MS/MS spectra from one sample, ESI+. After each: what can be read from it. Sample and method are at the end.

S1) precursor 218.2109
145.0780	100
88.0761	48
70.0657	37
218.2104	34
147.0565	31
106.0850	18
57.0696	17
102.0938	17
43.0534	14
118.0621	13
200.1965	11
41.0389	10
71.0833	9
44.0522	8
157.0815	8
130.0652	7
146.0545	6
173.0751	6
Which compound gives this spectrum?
C12H28NO2+; most likely C12H27NO2 as [M+H]+. No structure assigned. RT = 1.3 min

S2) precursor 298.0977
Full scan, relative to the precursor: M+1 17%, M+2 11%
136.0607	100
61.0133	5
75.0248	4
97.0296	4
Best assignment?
[M+H]+ of C11H15N5O3S, probably 5'-methylthioadenosine, CSCC1OC(n2cnc3c(N)ncnc32)C(O)C1O. Class: 5'-deoxyribonucleosides. (p = 0.79). RT = 1.3 min.
Annotated peaks: m/z 136.0607 C5H6N5+ protonated adenine
Chance of each structure for C11H15N5O3S [M+H]+: 5'-methylthioadenosine, CSCC1OC(n2cnc3c(N)ncnc32)C(O)C1O: 79%; none of these: 21%

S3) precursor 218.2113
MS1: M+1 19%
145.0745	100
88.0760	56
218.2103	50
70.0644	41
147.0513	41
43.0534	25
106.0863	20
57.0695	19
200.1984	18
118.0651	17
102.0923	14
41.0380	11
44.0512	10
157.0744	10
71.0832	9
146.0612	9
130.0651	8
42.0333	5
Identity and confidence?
C12H28NO2+; most likely C12H27NO2 as [M+H]+. No structure assigned. Class: Organonitrogen compounds. (p = 0.92). RT = 1.3 min.
Annotated peaks: m/z 41.0380 C3H5+; m/z 42.0333 C2H4N+; m/z 43.0534 C3H7+; m/z 57.0695 C4H9+; m/z 70.0644 C4H8N+; m/z 88.0760 C4H10NO+; m/z 102.0923 C5H12NO+; m/z 106.0863 C4H12NO2+; m/z 218.2103 C12H28NO2+ (precursor)
Chance of each structure: 2-[2-hydroxyethyl(octyl)amino]ethanol, CCCCCCCCN(CCO)CCO as [M+H]+: 48%; Dodecanoic acid, CCCCCCCCCCCC(=O)O as [M+NH4]+: 7%; none of these: 45%

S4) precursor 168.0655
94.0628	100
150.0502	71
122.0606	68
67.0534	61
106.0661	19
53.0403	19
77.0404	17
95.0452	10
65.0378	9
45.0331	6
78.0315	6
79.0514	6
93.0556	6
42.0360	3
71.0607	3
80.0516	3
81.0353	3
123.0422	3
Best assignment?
Ion formula C8H10NO3+; adduct and structure open. A better scan would help confirm this. RT = 1.3 min

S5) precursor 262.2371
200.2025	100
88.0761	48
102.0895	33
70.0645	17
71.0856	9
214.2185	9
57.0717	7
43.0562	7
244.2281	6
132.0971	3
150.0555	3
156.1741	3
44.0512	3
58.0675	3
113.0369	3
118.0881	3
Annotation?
Tentative composition C14H32NO3+. The call may need more than this one scan. RT = 1.3 min

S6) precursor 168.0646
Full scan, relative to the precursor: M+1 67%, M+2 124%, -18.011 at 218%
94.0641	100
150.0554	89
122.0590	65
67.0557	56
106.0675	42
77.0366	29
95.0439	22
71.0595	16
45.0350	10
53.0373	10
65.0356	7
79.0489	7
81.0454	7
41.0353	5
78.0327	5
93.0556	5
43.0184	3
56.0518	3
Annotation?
Mass differences fit CH2O2 to 122.0590, C2H2O3 to 94.0641. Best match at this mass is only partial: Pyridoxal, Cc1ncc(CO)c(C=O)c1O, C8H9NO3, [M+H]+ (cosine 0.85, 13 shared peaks). RT = 1.3 min

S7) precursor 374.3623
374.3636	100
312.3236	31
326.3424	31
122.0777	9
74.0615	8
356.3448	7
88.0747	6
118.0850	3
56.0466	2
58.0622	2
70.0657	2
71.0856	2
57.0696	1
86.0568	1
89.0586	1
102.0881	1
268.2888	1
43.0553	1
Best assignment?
Tentative composition C22H48NO3+. A better scan would help confirm this. (p = 0.69). RT = 1.3 min.
Annotated peaks: m/z 57.0696 C4H9+; m/z 70.0657 C4H8N+; m/z 71.0856 C5H11+; m/z 88.0747 C4H10NO+; m/z 118.0850 C5H12NO2+; m/z 312.3236 C20H42NO+ (loss of C2H6O2); m/z 326.3424 C21H44NO+ (loss of CH4O2); m/z 374.3636 C22H48NO3+ (precursor)

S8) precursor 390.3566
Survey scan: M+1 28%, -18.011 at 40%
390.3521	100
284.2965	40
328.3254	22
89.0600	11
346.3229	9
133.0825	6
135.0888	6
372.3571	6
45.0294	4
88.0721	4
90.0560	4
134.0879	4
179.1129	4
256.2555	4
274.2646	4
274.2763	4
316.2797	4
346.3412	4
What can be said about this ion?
Small ions: 90.0560 C3H8NO2+, 89.0600 C4H9O2+. Possible markers: 89.0600 (polyethylene glycol unit). RT = 1.2 min

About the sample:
Organism or sample type: Homo sapiens
Instrument: ABI Sciex 6600 TripleTOF
This injection: strain: PLC/PRF/5 (PLC) hepatocellular carcinoma cell line; genotype: wild type; material: Cultured cells; chromatography: HILIC; ACQUITY UPLC BEH Amide (100 x 2.1mm,1.7um)
Project: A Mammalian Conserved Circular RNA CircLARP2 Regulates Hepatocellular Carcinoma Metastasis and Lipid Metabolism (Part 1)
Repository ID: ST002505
